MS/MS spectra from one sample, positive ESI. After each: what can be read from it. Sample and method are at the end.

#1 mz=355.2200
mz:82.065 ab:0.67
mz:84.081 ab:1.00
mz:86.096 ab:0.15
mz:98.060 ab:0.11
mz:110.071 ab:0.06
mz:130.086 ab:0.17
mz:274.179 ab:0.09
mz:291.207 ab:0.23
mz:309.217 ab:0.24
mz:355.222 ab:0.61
Tentative composition C18H31N2O5+. This scan alone may not settle the call. Observed at 154 s.
Peak assignments: 355.222 = C18H31N2O5+ (precursor); 309.217 = C17H29N2O3+ loss of CH2O2; 291.207 = C17H27N2O2+ loss of CH2O2 + H2O; 274.179 = C17H24NO2+ loss of CH7NO3; 130.086 = C6H12NO2+; 98.060 = C5H8NO+; 86.096 = C5H12N+; 84.081 = C5H10N+; 82.065 = C5H8N+

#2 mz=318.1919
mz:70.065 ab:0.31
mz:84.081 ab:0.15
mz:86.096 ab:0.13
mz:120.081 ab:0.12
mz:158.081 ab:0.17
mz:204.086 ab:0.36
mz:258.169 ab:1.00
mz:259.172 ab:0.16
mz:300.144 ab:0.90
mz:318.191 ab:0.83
By mass alone: 158.081 C7H12NO3+, 86.096 C5H12N+, 84.081 C5H10N+, 70.065 C4H8N+. Formula: undetermined. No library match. Observed at 151 s.

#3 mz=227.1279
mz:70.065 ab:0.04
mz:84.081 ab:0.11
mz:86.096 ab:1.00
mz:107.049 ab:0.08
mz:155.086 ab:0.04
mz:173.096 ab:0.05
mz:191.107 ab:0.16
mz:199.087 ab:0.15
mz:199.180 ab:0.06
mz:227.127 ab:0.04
Losses from the precursor: 2 H2O to 191.107. By mass alone: 107.049 C7H7O+, 86.096 C5H12N+, 84.081 C5H10N+. Formula: undetermined. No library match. Observed at 152 s.

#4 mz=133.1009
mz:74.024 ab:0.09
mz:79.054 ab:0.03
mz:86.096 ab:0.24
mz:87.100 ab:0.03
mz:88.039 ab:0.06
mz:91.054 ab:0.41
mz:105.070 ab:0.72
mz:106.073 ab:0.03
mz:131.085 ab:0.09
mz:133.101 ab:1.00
Losses from the precursor: C2H4 to 105.070, C3H6 to 91.054. By mass alone: 131.085 C10H11+, 105.070 C8H9+, 91.054 C7H7+. Formula: undetermined. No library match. Observed at 155 s.

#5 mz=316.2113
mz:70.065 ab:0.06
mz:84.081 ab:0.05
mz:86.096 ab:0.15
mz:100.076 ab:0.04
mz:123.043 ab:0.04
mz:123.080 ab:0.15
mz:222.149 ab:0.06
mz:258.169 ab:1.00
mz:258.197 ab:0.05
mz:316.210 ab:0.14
Tentative composition C16H30NO5+. Observed at 152 s.
Peak assignments: 316.210 = C16H30NO5+ (precursor); 258.169 = C13H24NO4+ loss of C3H6O; 222.149 = C13H20NO2+ loss of C3H10O3; 123.080 = C8H11O+; 123.043 = C7H7O2+; 100.076 = C5H10NO+; 86.096 = C5H12N+; 84.081 = C5H10N+; 70.065 = C4H8N+

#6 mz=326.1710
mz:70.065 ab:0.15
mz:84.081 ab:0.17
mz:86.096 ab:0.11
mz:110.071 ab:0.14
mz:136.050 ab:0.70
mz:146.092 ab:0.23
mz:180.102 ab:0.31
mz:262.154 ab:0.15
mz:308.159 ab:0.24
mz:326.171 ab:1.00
C15H24N3O5+; most likely C15H23N3O5 as [M+H]+. No structure assigned. Observed at 152 s.
Possible structures for C15H23N3O5 [M+H]+ (probability): O=C(O)CCCCCCCC(=O)NC(Cc1cnc[nH]1)C(=O)O (in silico): 0.17; something else: 0.83
Peak assignments: 326.171 = C15H24N3O5+ (precursor); 308.159 = C15H22N3O4+ loss of H2O; 262.154 = C14H20N3O2+ loss of CH2O2 + H2O; 180.102 = C10H14NO2+; 146.092 = C5H12N3O2+; 136.050 = C6H6N3O+; 110.071 = C5H8N3+; 86.096 = C5H12N+; 84.081 = C5H10N+; 70.065 = C4H8N+

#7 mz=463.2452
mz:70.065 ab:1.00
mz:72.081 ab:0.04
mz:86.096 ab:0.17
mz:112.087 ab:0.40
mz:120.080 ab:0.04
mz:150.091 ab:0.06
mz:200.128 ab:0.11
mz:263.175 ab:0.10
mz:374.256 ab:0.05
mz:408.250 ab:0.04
By mass alone: 150.091 C9H12NO+, 112.087 C5H10N3+, 86.096 C5H12N+, 70.065 C4H8N+. Formula: undetermined. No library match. Observed at 153 s.

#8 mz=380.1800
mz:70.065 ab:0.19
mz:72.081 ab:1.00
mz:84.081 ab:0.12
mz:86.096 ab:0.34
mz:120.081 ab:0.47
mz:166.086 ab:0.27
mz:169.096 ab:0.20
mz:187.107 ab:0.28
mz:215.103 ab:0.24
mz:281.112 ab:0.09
Tentatively Val-Asp-Phe, CC(C)C(N)C(=O)NC(CC(=O)O)C(=O)NC(Cc1ccccc1)C(=O)O or a related isomer (C18H25N3O6, [M+H]+). Likely class: Polypeptides. Observed at 151 s.
Possible structures for C18H25N3O6 [M+H]+ (probability): Val-Asp-Phe, CC(C)C(N)C(=O)NC(CC(=O)O)C(=O)NC(Cc1ccccc1)C(=O)O: 0.57; something else: 0.43
Peak assignments: 281.112 = C13H17N2O5+ loss of C5H9NO; 215.103 = C9H15N2O4+; 187.107 = C8H15N2O3+; 169.096 = C8H13N2O2+; 166.086 = C9H12NO2+; 120.081 = C8H10N+; 86.096 = C5H12N+; 84.081 = C5H10N+; 72.081 = C4H10N+; 70.065 = C4H8N+

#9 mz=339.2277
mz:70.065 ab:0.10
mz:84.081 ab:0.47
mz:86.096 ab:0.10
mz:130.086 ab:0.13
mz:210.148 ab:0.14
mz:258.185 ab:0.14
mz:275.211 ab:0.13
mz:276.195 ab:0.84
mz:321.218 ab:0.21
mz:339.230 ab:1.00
Losses from the precursor: H2O to 321.218, CH2O2 + H2O to 275.211. Tentative formulas, best first: C18H31N2O4+ 0.80. If right, neutral C18H30N2O4, [M+H]+. Under C18H31N2O4+: fragment formulas: 276.195 C17H26NO2+, 275.211 C17H27N2O+, 258.185 C17H24NO+, 210.148 C12H20NO2+, 130.086 C6H12NO2+, 86.096 C5H12N+, 84.081 C5H10N+, 70.065 C4H8N+. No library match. Observed at 148 s.

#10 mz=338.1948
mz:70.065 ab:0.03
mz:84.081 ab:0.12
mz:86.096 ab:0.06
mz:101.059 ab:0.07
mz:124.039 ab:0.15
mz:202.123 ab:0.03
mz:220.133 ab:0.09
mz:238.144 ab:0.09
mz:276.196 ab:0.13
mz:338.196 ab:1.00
Tentative composition C18H28NO5+. This scan alone may not settle the call. Observed at 149 s.
Possible structures for C18H27NO5 [M+H]+ (probability): Neosarranicine, CC=C(C)C(=O)OC1CCN2CCC(COC(=O)C(=CC)CO)C12: 0.14; 3,6-tigloyloxy-7-hydroxytropane, CC=C(C)C(=O)OC1CC2C(O)C(OC(=O)C(C)=CC)C(C1)N2C: 0.06; something else: 0.80
Peak assignments: 338.196 = C18H28NO5+ (precursor); 276.196 = C17H26NO2+ loss of CH2O3; 238.144 = C13H20NO3+; 220.133 = C13H18NO2+; 124.039 = C6H6NO2+; 101.059 = C5H9O2+; 86.096 = C5H12N+; 84.081 = C5H10N+; 70.065 = C4H8N+

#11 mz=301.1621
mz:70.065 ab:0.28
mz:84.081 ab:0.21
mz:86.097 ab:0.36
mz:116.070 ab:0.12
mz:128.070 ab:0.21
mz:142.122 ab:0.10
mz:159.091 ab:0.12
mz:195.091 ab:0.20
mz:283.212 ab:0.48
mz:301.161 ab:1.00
By mass alone: 159.091 C10H11N2+, 142.122 C8H16NO+, 128.070 C6H10NO2+, 116.070 C5H10NO2+, 86.097 C5H12N+, 84.081 C5H10N+, 70.065 C4H8N+. Formula: undetermined. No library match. Observed at 149 s.

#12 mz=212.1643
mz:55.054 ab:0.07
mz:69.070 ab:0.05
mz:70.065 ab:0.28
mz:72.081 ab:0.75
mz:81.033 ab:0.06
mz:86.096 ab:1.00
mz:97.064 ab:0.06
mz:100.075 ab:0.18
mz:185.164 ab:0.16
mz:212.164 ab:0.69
Tentative composition C12H22NO2+. Another ion of the same compound would help confirm this. Observed at 154 s.
Peak assignments: 212.164 = C12H22NO2+ (precursor); 100.075 = C5H10NO+; 97.064 = C6H9O+; 86.096 = C5H12N+; 81.033 = C5H5O+; 72.081 = C4H10N+; 70.065 = C4H8N+; 69.070 = C5H9+; 55.054 = C4H7+

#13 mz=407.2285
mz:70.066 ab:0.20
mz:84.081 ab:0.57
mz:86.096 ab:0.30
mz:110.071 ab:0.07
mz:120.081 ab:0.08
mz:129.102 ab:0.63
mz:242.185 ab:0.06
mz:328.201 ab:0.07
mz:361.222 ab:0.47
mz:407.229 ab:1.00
Tentative composition C20H31N4O5+. The call may need more than this one scan. Observed at 150 s.
Possible structures for C20H30N4O5 [M+H]+ (probability): Ile-Gln-Phe, CCC(C)C(N)C(=O)NC(CCC(N)=O)C(=O)NC(Cc1ccccc1)C(=O)O: 0.19; Leu-Gln-Phe, CC(C)CC(N)C(=O)NC(CCC(N)=O)C(=O)NC(Cc1ccccc1)C(=O)O: 0.06; something else: 0.75
Peak assignments: 407.229 = C20H31N4O5+ (precursor); 361.222 = C19H29N4O3+ loss of CH2O2; 328.201 = C19H26N3O2+ loss of CH5NO3; 242.185 = C12H24N3O2+; 129.102 = C6H13N2O+; 120.081 = C8H10N+; 110.071 = C5H8N3+; 86.096 = C5H12N+; 84.081 = C5H10N+; 70.066 = C4H8N+

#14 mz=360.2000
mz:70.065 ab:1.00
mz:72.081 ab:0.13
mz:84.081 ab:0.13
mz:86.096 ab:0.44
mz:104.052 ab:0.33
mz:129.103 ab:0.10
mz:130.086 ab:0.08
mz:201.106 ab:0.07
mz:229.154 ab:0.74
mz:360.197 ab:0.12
By mass alone: 130.086 C6H12NO2+, 129.103 C6H13N2O+, 86.096 C5H12N+, 84.081 C5H10N+, 72.081 C4H10N+, 70.065 C4H8N+. Formula: undetermined. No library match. Observed at 153 s.

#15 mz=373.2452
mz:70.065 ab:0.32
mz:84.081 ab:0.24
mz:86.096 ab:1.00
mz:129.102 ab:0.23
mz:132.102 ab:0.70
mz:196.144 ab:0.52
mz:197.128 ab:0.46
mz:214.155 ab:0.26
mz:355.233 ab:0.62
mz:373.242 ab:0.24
Tentatively Gln-Leu-Ile, CCC(C)C(NC(=O)C(CC(C)C)NC(=O)C(N)CCC(N)=O)C(=O)O or a related isomer (C17H32N4O5, [M+H]+). Observed at 153 s.
Possible structures for C17H32N4O5 [M+H]+ (probability): Gln-Ile-Leu, CCC(C)C(NC(=O)C(N)CCC(N)=O)C(=O)NC(CC(C)C)C(=O)O: 0.08; Gln-Leu-Ile, CCC(C)C(NC(=O)C(CC(C)C)NC(=O)C(N)CCC(N)=O)C(=O)O: 0.05; Gln-Leu-Leu, CC(C)CC(NC(=O)C(CC(C)C)NC(=O)C(N)CCC(N)=O)C(=O)O: 0.05; something else: 0.82
Peak assignments: 373.242 = C17H33N4O5+ (precursor); 355.233 = C17H31N4O4+ loss of H2O; 214.155 = C10H20N3O2+; 197.128 = C10H17N2O2+; 196.144 = C10H18N3O+; 132.102 = C6H14NO2+; 129.102 = C6H13N2O+; 86.096 = C5H12N+; 84.081 = C5H10N+; 70.065 = C4H8N+

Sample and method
Organism or sample type: Mus musculus
Mass spectrometer: Q Exactive
Time: necropsy
Strain: C57BL/6N
Treatment: BBS (control)
Extract: methanol-water (1:1)
Sleep: sleep deprivation
Material: stool
Method: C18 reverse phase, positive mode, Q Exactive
Latitude and longitude as deposited: 42.06 N, 87.67 W
Dataset: ONR Primary - Stool
